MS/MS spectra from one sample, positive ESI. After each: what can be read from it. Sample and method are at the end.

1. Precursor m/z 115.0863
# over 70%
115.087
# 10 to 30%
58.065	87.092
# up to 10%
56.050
Tentatively 1,3-Dimethyl-2-imidazolidinone, CN1CCN(C)C1=O (C5H10N2O, [M+H]+). (p = 0.68). RT = 694 s.
Assigned peaks: 56.050: C3H6N+; 58.065: C3H8N+; 87.092: C4H11N2+; 115.087: C5H11N2O+ (precursor)
Structure candidates for C5H10N2O [M+H]+, most likely first: 0.68 1,3-Dimethyl-2-imidazolidinone, CN1CCN(C)C1=O; 0.07 1-methylpiperazin-2-one, CN1CCNCC1=O; 0.25 not listed

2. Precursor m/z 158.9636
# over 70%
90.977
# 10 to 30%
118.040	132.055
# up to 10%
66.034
Likely inorganic or metal-containing ion. A better scan would help confirm this. (p = 0.78). RT = 695 s

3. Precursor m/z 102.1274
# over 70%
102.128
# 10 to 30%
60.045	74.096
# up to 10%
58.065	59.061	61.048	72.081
The ion is C6H16N+. RT = 699 s

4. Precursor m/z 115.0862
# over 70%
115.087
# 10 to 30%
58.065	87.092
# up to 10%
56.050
Tentatively 1,3-Dimethyl-2-imidazolidinone, CN1CCN(C)C1=O (C5H10N2O, [M+H]+). (p = 0.68). RT = 700 s.
Assigned peaks: 56.050: C3H6N+; 58.065: C3H8N+; 87.092: C4H11N2+; 115.087: C5H11N2O+ (precursor)
Structure candidates for C5H10N2O [M+H]+, most likely first: 0.68 1,3-Dimethyl-2-imidazolidinone, CN1CCN(C)C1=O; 0.07 1-methylpiperazin-2-one, CN1CCNCC1=O; 0.25 not listed

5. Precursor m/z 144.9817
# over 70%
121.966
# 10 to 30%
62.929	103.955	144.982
Likely inorganic or metal-containing ion. (p = 0.80). RT = 700 s

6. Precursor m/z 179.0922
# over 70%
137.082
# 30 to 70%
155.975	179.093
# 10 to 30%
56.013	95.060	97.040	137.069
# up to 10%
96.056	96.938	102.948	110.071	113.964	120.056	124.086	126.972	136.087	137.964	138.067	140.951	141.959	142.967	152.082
Tentative composition C8H11N4O+. (p = 0.80). RT = 700 s.
Assigned peaks: 56.013: C2H2NO+; 95.060: C5H7N2+; 96.056: C4H6N3+; 97.040: C4H5N2O+; 110.071: C5H8N3+; 120.056: C6H6N3+; 124.086: C6H10N3+; 136.087: C7H10N3+; 137.082: C6H9N4+; 138.067: C6H8N3O+; 152.082: C7H10N3O+; 179.093: C8H11N4O+ (precursor)

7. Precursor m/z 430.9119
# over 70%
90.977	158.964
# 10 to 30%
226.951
Probably not a sample metabolite as such: salt cluster ion, C6H6O12Na7+. (p = 0.84). RT = 701 s

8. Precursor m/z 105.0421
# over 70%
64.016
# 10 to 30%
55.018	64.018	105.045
Tentative composition C4H6N2Na+. A better scan would help confirm this. (p = 0.89). RT = 702 s.
Assigned peaks: 64.016: C2H3NNa+; 64.018: C4H2N+

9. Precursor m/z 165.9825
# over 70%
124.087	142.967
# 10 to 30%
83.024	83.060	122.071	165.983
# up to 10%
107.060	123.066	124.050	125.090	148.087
No confident formula. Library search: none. RT = 702 s

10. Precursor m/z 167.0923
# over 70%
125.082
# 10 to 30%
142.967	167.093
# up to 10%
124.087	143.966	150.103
Likely formula C7H10N4O ([M+H]+, ion C7H11N4O+). (p = 0.80). RT = 704 s.
Assigned peaks: 124.087: C6H10N3+; 125.082: C5H9N4+; 167.093: C7H11N4O+ (precursor)

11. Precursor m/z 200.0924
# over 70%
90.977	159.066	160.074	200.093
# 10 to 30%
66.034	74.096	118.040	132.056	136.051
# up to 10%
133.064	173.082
The ion is C10H10N5+. (p = 0.95). RT = 705 s.
Assigned peaks: 66.034: C4H4N+; 118.040: C6H4N3+; 132.056: C7H6N3+; 159.066: C8H7N4+; 160.074: C8H8N4+•; 173.082: C9H9N4+; 200.093: C10H10N5+ (precursor)

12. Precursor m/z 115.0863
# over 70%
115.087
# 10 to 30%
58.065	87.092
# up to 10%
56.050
Tentatively 1,3-Dimethyl-2-imidazolidinone, CN1CCN(C)C1=O (C5H10N2O, [M+H]+). (p = 0.68). RT = 705 s.
Assigned peaks: 56.050: C3H6N+; 58.065: C3H8N+; 87.092: C4H11N2+; 115.087: C5H11N2O+ (precursor)
Structure candidates for C5H10N2O [M+H]+, most likely first: 0.68 1,3-Dimethyl-2-imidazolidinone, CN1CCN(C)C1=O; 0.07 1-methylpiperazin-2-one, CN1CCNCC1=O; 0.25 not listed

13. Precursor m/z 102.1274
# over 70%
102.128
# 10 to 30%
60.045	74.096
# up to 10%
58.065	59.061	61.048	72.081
The ion is C6H16N+. Class: Organonitrogen compounds. (p = 0.99). RT = 705 s.
Assigned peaks: 58.065: C3H8N+; 72.081: C4H10N+; 74.096: C4H12N+; 102.128: C6H16N+ (precursor)

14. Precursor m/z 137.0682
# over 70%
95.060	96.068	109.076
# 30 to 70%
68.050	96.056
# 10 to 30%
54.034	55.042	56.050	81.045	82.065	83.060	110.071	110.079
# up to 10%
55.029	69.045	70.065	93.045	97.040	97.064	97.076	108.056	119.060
By mass alone: 108.056 C5H6N3+, 97.076 C5H9N2+, 96.056 C4H6N3+, 95.060 C5H7N2+, 93.045 C5H5N2+, 83.060 C4H7N2+, 82.065 C5H8N+, 81.045 C4H5N2+, 69.045 C3H5N2+, 68.050 C4H6N+, 56.050 C3H6N+, 55.029 C2H3N2+, 54.034 C3H4N+. No confident formula. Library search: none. RT = 705 s

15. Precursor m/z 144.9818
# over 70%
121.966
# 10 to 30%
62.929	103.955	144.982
Likely inorganic or metal-containing ion. (p = 0.80). RT = 706 s

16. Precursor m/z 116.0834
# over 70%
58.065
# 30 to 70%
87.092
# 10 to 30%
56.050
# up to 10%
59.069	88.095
By mass alone: 58.065 C3H8N+, 56.050 C3H6N+. No confident formula. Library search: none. RT = 706 s

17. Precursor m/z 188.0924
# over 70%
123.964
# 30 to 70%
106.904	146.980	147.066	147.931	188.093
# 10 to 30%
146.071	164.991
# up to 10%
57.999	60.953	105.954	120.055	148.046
The ion is C9H10N5+. A better scan would help confirm this. Some main peaks are unassigned, so the spectrum may be mixed. RT = 706 s

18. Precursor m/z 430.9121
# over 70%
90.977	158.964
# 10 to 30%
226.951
Probably not a sample metabolite as such: salt cluster ion, C6H6O12Na7+. (p = 0.84). RT = 707 s

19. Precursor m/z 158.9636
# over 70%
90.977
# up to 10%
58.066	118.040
Likely inorganic or metal-containing ion. A better scan would help confirm this. (p = 0.78). RT = 707 s

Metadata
Organism or sample type: Ceratotherium simum
Instrument: Q Exactive
Material: feces
Extract: 50% methanol
Method: LC-MS/MS, Q Exactive, DDA
Project: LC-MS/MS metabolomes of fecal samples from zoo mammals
